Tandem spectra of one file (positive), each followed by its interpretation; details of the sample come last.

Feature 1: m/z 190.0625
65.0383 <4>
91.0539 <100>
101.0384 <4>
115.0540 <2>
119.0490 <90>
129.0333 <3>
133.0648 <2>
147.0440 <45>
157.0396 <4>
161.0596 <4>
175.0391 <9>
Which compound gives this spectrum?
Small ions: 91.0539 C7H7+. Ranked ion formulas (unconfirmed): C7H13NO3P+ 0.22. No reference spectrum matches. tR 8.2 min.

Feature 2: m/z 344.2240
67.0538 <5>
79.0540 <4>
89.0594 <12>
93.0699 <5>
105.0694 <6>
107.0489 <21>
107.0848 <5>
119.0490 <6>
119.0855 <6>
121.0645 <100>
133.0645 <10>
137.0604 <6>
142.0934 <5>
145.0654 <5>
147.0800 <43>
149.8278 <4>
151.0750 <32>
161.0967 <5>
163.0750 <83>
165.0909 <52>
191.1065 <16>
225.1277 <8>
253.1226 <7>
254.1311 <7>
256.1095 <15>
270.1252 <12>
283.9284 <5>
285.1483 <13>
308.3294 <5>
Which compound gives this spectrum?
Ion formula probably C21H30NO3+. Estimated probability 0.64. tR 8.0 min.
Assigned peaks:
  285.1483 C18H21O3+ loss of C3H9N
  270.1252 C17H18O3+•
  256.1095 C16H16O3+•
  225.1277 C16H17O+
  191.1065 C12H15O2+
  165.0909 C10H13O2+
  163.0750 C10H11O2+
  161.0967 C11H13O+
  151.0750 C9H11O2+
  147.0800 C10H11O+
  145.0654 C10H9O+
  133.0645 C9H9O+
  121.0645 C8H9O+
  119.0855 C9H11+
  119.0490 C8H7O+
  107.0848 C8H11+
  107.0489 C7H7O+
  105.0694 C8H9+
  93.0699 C7H9+
  79.0540 C6H7+
  67.0538 C5H7+

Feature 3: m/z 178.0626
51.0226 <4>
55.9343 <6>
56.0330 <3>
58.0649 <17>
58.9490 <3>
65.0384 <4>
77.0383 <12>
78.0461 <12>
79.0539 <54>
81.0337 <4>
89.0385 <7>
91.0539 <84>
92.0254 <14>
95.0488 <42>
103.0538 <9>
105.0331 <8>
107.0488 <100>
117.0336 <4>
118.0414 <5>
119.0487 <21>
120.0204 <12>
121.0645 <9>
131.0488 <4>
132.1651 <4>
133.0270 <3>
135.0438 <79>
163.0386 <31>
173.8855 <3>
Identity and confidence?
Small ions: 121.0645 C8H9O+, 107.0488 C7H7O+, 103.0538 C8H7+, 95.0488 C6H7O+, 89.0385 C7H5+, 79.0539 C6H7+, 77.0383 C6H5+, 58.0649 C3H8N+. Formula: undetermined. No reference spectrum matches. tR 8.2 min.

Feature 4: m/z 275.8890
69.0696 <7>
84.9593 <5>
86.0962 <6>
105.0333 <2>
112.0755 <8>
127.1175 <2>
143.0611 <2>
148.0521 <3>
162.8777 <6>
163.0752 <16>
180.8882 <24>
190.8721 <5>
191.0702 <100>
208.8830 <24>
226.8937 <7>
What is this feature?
Small ions: 69.0696 C5H9+. Formula: undetermined. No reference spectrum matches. tR 8.0 min.

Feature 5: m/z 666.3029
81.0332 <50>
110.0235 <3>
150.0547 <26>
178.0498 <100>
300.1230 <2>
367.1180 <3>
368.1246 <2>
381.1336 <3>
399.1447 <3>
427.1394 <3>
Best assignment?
Small ions: 81.0332 C5H5O+. Ranked ion formulas (unconfirmed): C35H44N3O10+ 0.17. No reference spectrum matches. tR 7.9 min.

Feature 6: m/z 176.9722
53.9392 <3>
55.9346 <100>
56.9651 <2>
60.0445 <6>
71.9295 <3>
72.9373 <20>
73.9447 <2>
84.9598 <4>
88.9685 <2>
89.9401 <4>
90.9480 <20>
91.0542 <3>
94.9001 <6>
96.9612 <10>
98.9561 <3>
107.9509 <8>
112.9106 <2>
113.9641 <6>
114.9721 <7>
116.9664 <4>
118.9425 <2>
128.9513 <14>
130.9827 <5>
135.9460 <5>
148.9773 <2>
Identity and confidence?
Reads as inorganic or metal-containing ion. Estimated probability 0.80. tR 8.1 min.

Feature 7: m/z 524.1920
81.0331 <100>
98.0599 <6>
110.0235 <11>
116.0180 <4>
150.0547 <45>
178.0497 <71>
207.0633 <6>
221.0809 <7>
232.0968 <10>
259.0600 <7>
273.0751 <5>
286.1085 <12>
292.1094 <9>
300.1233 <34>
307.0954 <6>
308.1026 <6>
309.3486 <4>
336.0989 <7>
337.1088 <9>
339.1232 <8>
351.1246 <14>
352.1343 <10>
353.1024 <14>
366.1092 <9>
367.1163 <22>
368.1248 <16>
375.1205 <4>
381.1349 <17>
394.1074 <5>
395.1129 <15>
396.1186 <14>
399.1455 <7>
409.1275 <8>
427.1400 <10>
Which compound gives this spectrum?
Small ions: 110.0235 C5H4NO2+, 98.0599 C5H8NO+, 81.0331 C5H5O+. Formula: undetermined. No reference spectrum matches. tR 7.9 min.

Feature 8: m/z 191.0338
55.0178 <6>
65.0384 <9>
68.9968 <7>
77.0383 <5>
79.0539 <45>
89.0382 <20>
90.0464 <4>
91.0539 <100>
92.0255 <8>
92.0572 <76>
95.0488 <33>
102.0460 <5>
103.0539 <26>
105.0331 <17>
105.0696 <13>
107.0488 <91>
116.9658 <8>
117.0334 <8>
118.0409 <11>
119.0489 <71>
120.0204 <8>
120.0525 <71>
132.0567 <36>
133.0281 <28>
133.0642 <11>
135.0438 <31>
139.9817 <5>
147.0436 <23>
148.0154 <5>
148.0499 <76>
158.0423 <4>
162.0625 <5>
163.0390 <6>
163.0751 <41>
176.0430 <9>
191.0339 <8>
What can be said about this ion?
Likely formula C10H6O4 ([M+H]+, ion C10H7O4+). Estimated probability 0.78. tR 8.2 min.
Assigned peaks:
  191.0339 precursor
  163.0390 C9H7O3+ loss of CO
  147.0436 C9H7O2+ loss of CO2
  135.0438 C8H7O2+ loss of C2O2
  133.0281 C8H5O2+ loss of C2H2O2
  119.0489 C8H7O+ loss of C2O3
  118.0409 C8H6O+•
  117.0334 C8H5O+ loss of C2H2O3
  107.0488 C7H7O+ loss of C3O3
  105.0331 C7H5O+ loss of C3H2O3
  103.0539 C8H7+ loss of C2O4
  91.0539 C7H7+ loss of C3O4
  89.0382 C7H5+
  77.0383 C6H5+
  68.9968 C3HO2+
  55.0178 C3H3O+

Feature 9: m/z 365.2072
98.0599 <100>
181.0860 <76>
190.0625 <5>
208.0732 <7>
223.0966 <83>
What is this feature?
Ranked ion formulas (unconfirmed): C19H29N2O5+ 0.81. The first would be C19H28N2O5 as [M+H]+. Assuming C19H29N2O5+: peaks explained: 223.0966 C12H15O4+, 181.0860 C10H13O3+, 98.0599 C5H8NO+. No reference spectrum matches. tR 8.0 min.

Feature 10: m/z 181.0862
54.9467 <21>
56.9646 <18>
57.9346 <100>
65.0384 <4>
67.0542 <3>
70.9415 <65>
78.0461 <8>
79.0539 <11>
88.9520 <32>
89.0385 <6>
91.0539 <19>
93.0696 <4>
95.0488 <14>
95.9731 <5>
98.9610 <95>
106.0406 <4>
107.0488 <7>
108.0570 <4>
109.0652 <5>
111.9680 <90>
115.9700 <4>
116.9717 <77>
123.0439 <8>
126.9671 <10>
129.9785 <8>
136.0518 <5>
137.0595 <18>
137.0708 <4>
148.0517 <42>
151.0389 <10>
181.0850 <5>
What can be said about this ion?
Ion formula C10H13O3+; adduct and structure open. A better scan would help confirm this. Some main peaks are unassigned, so the spectrum may be mixed. tR 8.0 min.

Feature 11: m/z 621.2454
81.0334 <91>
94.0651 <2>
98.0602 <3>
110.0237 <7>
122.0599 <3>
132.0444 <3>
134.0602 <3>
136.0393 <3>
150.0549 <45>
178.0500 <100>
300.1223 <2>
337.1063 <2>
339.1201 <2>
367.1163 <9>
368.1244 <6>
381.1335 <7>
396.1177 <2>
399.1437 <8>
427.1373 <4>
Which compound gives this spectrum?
Small ions: 110.0237 C5H4NO2+, 81.0334 C5H5O+. Ranked ion formulas (unconfirmed): C33H37N2O10+ 0.25. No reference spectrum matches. tR 7.9 min.

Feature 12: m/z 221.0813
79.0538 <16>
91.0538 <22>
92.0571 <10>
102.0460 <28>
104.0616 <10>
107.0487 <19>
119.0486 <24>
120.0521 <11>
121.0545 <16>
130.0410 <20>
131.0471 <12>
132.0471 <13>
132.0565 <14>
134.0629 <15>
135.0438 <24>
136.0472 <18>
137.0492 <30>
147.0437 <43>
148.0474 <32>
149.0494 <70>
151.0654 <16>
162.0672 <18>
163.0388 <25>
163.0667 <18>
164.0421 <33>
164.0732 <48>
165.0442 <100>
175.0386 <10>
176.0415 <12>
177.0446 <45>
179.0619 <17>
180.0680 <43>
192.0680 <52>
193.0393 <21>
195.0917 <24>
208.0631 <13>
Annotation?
Ion formula C12H13O4+; adduct and structure open. A better scan would help confirm this. Some main peaks are unassigned, so the spectrum may be mixed. tR 8.2 min.

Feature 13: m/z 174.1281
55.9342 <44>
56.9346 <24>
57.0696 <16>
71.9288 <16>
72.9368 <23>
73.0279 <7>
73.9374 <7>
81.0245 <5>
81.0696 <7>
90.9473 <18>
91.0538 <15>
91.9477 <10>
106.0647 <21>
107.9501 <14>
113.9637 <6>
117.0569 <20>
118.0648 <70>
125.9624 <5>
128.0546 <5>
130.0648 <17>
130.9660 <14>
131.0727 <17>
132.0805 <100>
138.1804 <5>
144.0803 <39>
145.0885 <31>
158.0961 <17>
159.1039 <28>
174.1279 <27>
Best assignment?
Likely formula C12H15N ([M+H]+, ion C12H16N+). Estimated probability 0.80. tR 8.1 min.
Assigned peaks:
  174.1279 precursor
  159.1039 C11H13N+•
  158.0961 C11H12N+ loss of CH4
  145.0885 C10H11N+•
  144.0803 C10H10N+ loss of C2H6
  132.0805 C9H10N+ loss of C3H6
  131.0727 C9H9N+•
  130.0648 C9H8N+ loss of C3H8
  118.0648 C8H8N+ loss of C4H8
  117.0569 C8H7N+•
  106.0647 C7H8N+ loss of C5H8
  91.0538 C7H7+ loss of C5H9N
  81.0696 C6H9+ loss of C6H7N
  57.0696 C4H9+
Possible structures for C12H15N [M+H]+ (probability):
  0.46 2,2,4-Trimethyl-1,2-dihydroquinoline, CC1=CC(C)(C)Nc2ccccc21
  0.06 2,2,3-trimethyl-1H-quinoline, CC1=Cc2ccccc2NC1(C)C
  0.48 something else

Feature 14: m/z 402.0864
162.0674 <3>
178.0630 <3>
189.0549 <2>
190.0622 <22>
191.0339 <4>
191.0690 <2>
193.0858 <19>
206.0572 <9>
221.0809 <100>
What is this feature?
Reads as calcium adduct ion (CaC18H20NO7+). Estimated probability 0.55. tR 8.2 min.

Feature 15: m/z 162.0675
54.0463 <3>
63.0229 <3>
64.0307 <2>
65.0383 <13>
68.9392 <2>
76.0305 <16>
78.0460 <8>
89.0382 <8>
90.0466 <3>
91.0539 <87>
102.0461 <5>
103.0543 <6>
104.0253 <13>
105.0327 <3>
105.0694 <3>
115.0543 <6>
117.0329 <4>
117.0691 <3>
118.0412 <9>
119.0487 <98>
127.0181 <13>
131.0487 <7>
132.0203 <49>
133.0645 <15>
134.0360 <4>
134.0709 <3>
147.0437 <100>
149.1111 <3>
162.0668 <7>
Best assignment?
Small ions: 115.0543 C9H7+, 103.0543 C8H7+, 91.0539 C7H7+, 89.0382 C7H5+, 65.0383 C5H5+. Formula: undetermined. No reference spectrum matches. tR 8.2 min.

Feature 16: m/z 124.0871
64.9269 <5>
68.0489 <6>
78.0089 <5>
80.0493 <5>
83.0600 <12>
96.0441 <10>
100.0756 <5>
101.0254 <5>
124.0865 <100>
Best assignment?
Ion formula C6H10N3+; adduct and structure open. tR 8.2 min.

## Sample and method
Species: Piper fimbriulatum
Study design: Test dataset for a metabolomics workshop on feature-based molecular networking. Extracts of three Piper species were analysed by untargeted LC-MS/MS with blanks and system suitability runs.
Preparation in this study: Plant extracts analysed by untargeted LC-MS/MS on an Orbitrap ID-X; injection volume 1 uL for samples, 10 uL for blanks.
Method: Orbitrap ID-X, LC-MS/MS
Title: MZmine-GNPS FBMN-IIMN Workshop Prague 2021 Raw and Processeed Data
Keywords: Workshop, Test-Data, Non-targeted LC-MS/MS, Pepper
